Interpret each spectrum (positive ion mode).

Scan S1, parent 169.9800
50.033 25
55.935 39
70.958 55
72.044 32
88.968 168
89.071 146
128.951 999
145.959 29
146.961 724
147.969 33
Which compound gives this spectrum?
Likely inorganic or metal-containing ion. RT 1.3 min.

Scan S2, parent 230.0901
58.065 155 C3H8N+
148.087 999 C8H10N3+ (loss of C2H3NaO2)
157.859 142
158.063 172
226.221 175
230.090 338 precursor
Annotation?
Likely formula C10H13N3O2 ([M+Na]+, ion C10H13N3NaO2+). This ion alone may not settle the call. RT 5.8 min.

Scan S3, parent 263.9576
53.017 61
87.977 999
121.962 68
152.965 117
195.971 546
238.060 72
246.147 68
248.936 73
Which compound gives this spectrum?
Likely inorganic or metal-containing ion. RT 5.6 min.

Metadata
Instrument: Q Exactive
Study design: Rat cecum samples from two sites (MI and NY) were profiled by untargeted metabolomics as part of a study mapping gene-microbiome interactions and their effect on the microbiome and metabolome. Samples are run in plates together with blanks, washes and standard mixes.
Run type: blank
Method: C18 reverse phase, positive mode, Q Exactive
Project: CMI - SEED - Cecum Metabolomics
